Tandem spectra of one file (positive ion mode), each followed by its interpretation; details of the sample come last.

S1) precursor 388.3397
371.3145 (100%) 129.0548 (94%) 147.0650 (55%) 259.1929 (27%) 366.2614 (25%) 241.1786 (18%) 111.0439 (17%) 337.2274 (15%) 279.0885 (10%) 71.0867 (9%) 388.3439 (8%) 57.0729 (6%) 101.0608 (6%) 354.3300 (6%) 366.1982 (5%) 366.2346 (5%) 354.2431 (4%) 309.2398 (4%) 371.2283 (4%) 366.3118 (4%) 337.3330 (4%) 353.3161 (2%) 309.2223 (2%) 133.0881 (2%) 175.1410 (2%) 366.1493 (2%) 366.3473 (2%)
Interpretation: Tentative composition C22H46NO4+. This ion alone may not settle the call. (p = 0.67). Retention time: 202 s.
Fragment ions: 388.3439 precursor | 371.3145 C22H43O4+ loss of NH3 | 147.0650 C6H11O4+ | 129.0548 C6H9O3+ | 111.0439 C6H7O2+ | 101.0608 C5H9O2+ | 71.0867 C5H11+

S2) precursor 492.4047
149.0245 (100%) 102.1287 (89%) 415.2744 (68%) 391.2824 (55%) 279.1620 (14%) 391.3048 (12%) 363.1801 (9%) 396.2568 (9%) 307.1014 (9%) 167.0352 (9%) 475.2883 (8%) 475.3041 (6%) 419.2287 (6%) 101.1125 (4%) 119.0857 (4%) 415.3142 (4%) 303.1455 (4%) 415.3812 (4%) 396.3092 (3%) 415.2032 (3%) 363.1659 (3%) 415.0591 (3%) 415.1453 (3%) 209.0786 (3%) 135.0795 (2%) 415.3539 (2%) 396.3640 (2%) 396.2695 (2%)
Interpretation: Tentative composition C30H54NO4+. This scan alone may not settle the call. (p = 0.84). Retention time: 213 s.
Fragment ions: 167.0352 C8H7O4+ | 149.0245 C8H5O3+ | 119.0857 C9H11+ | 102.1287 C6H16N+

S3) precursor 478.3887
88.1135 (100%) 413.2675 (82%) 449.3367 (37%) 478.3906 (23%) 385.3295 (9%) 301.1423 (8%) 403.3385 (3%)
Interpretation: Tentative composition C29H52NO4+. This scan alone may not settle the call. Retention time: 206 s.

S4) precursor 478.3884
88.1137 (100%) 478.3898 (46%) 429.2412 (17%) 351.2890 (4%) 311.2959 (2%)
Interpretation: Tentative composition C29H52NO4+. This scan alone may not settle the call. Some main peaks are unassigned, so the spectrum may be mixed. Retention time: 232 s.

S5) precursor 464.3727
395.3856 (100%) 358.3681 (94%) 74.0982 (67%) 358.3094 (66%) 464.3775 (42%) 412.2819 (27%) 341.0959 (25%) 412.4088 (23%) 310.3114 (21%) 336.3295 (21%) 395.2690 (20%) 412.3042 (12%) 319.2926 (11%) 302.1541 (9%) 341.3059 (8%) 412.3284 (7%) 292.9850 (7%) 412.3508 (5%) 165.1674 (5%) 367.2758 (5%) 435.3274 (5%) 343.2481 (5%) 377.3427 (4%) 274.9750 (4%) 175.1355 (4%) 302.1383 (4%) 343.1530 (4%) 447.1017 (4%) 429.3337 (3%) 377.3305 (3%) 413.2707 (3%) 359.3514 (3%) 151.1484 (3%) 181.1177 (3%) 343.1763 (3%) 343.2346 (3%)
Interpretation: Tentative composition C28H50NO4+. This scan alone may not settle the call. Some main peaks are unassigned, so the spectrum may be mixed. Retention time: 229 s.

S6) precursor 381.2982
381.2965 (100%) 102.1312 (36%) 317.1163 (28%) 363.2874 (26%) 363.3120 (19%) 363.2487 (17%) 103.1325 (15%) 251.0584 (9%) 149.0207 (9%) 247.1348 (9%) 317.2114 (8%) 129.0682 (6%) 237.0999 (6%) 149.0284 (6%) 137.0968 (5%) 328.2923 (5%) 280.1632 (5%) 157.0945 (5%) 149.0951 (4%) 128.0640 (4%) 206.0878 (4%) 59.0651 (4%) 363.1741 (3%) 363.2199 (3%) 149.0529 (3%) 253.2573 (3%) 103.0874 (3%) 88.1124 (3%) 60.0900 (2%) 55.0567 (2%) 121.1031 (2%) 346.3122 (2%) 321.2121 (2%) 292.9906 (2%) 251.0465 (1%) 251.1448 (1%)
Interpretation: Fragments with one fitting formula: 137.0968 C9H13O+, 103.0874 C4H11N2O+, 88.1124 C5H14N+. Retention time: 207 s.

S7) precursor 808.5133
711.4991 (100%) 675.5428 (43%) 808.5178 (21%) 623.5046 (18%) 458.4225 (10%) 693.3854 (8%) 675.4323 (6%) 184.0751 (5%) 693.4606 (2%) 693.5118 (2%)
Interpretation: Likely formula C44H74NO10P ([M+H]+, ion C44H75NO10P+). This scan alone may not settle the call. (p = 0.77). Retention time: 304 s.
Fragment ions: 808.5178 precursor | 711.4991 C40H72O8P+ loss of C4H3NO2 | 458.4225 C27H56NO4+ | 184.0751 C12H10NO+

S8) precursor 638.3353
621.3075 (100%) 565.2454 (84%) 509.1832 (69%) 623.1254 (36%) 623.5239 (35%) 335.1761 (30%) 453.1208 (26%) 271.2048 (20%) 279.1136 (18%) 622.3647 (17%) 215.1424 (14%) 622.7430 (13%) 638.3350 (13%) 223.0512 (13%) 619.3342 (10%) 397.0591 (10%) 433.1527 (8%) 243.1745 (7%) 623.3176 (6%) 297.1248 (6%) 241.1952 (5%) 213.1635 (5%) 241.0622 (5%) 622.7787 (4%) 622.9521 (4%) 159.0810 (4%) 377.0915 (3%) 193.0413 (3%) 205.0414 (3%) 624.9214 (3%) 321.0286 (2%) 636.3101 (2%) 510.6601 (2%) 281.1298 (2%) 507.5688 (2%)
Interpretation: Tentative composition C33H54NO7P2+. This ion alone may not settle the call. Retention time: 279 s.

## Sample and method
Organism or sample type: Mus musculus
Run details: method: QTOF positive mode; material: retinal tissue; sex: male; time: 1 year old
Title: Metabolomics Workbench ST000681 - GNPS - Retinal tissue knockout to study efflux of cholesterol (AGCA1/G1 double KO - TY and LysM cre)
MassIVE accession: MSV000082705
